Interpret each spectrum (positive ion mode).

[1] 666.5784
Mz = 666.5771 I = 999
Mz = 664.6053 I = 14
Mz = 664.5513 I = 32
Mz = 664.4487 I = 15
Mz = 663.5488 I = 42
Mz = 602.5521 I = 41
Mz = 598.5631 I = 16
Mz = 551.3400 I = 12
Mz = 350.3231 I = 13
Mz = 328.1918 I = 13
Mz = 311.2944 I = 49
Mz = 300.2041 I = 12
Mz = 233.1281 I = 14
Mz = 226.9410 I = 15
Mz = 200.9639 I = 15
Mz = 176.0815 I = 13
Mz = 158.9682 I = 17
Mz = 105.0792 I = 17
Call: Reads as inorganic or metal-containing ion. This scan alone may not settle the call. Confidence 0.70. Retention time: 10.3 min.

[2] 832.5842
Mz = 832.5859 I = 499 ann = C48H83NO8P+ (precursor)
Mz = 775.5186 I = 103
Mz = 774.5146 I = 250 ann = C44H73NO8P+ (loss of C4H10)
Mz = 773.5013 I = 660
Mz = 760.5793 I = 71
Mz = 651.5243 I = 136
Mz = 650.5154 I = 530
Mz = 650.3934 I = 67
Mz = 649.5181 I = 986
Mz = 647.4543 I = 63
Mz = 628.5317 I = 135 ann = C40H70NO4+
Mz = 627.5280 I = 183
Mz = 580.5033 I = 87
Mz = 489.2333 I = 82
Mz = 342.3022 I = 96 ann = C20H40NO3+
Mz = 341.3076 I = 162 ann = C21H41O3+
Mz = 203.1752 I = 74
Mz = 184.0746 I = 999 ann = C5H15NO4P+
Mz = 164.9946 I = 81 ann = C4H6O5P+
Mz = 146.9843 I = 853 ann = C4H4O4P+
Mz = 97.0738 I = 56
Mz = 95.0942 I = 71
Call: Probably PC 40:7, C48H82NO8P, as [M+H]+. This scan alone may not settle the call. Confidence 0.85. Retention time: 10.5 min.

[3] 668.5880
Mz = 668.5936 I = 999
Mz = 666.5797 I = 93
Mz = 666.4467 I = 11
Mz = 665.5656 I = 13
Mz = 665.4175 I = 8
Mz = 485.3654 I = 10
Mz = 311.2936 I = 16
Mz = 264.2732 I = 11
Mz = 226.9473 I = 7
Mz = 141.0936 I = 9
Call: Ion formula probably C42H79NNaO3+. This ion alone may not settle the call. Retention time: 10.6 min.

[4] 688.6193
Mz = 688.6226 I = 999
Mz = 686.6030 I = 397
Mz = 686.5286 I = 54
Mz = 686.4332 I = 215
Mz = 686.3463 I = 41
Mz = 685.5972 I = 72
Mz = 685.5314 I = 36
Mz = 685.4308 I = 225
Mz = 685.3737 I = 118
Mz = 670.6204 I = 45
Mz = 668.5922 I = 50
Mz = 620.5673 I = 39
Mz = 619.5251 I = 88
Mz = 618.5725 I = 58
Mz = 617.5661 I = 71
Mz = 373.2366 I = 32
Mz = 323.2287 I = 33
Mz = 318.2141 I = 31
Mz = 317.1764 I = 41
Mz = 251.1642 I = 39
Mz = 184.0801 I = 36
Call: Reads as inorganic or metal-containing ion. This scan alone may not settle the call. Confidence 0.78. Retention time: 10.9 min.

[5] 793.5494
Mz = 791.4698 I = 65
Mz = 790.5924 I = 85
Mz = 732.4344 I = 65
Mz = 726.5556 I = 185
Mz = 725.5472 I = 219
Mz = 723.5124 I = 64 ann = C40H72N2O7P+ (loss of C4H6O)
Mz = 668.5914 I = 107
Mz = 667.4511 I = 221
Mz = 666.4826 I = 601
Mz = 612.5023 I = 102
Mz = 611.5008 I = 158
Mz = 589.5460 I = 64
Mz = 589.5157 I = 68
Mz = 544.4958 I = 140 ann = C32H66NO5+
Mz = 543.5050 I = 188
Mz = 543.4715 I = 167
Mz = 542.4876 I = 617
Mz = 427.2024 I = 232
Mz = 427.1438 I = 83
Mz = 339.2945 I = 88
Mz = 184.0765 I = 999 ann = C12H10NO+
Mz = 146.9854 I = 381 ann = C4H4O4P+
Call: Ion formula probably C44H78N2O8P+. Confidence 0.58. Retention time: 10.9 min.

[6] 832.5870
Mz = 830.5746 I = 66
Mz = 775.5113 I = 67
Mz = 774.5146 I = 222
Mz = 773.5120 I = 506 ann = C43H75NaO8P+ (loss of C3H9N)
Mz = 771.4802 I = 88
Mz = 651.5396 I = 96
Mz = 650.5198 I = 463
Mz = 650.4471 I = 105
Mz = 649.5193 I = 776
Mz = 649.4315 I = 119
Mz = 628.5311 I = 55
Mz = 627.5325 I = 233
Mz = 395.3074 I = 81
Mz = 341.2939 I = 91
Mz = 311.2538 I = 57
Mz = 283.0188 I = 79
Mz = 265.2676 I = 81
Mz = 203.1840 I = 60
Mz = 184.0772 I = 999 ann = C12H10NO+
Mz = 164.9950 I = 79
Mz = 146.9843 I = 783 ann = C4H4O4P+
Mz = 133.1071 I = 56
Call: Ion formula probably C46H84NNaO8P+. Confidence 0.61. Retention time: 10.9 min.

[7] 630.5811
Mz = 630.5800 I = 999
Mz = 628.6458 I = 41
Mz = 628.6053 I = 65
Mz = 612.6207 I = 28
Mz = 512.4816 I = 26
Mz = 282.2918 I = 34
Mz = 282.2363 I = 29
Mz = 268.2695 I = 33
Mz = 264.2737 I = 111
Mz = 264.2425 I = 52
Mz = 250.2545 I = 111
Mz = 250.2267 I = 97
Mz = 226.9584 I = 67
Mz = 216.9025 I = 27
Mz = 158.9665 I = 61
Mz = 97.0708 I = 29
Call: Ion formula probably C39H77NNaO3+. This scan alone may not settle the call. Retention time: 11.1 min.

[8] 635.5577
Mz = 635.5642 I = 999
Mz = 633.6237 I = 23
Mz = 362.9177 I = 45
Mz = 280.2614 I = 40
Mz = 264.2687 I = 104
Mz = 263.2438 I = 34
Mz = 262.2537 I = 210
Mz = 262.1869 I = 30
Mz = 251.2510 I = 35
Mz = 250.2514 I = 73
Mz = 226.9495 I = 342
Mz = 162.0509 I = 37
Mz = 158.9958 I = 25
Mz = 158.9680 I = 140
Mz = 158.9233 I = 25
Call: Reads as inorganic or metal-containing ion. This scan alone may not settle the call. Confidence 0.75. Retention time: 11.4 min.

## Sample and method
Source given for the study: animalia
Mass spectrometer: maXis
Preparation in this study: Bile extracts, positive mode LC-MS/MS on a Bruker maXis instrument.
Method: positive mode LC-MS/MS, maXis
Material: bile
Dataset: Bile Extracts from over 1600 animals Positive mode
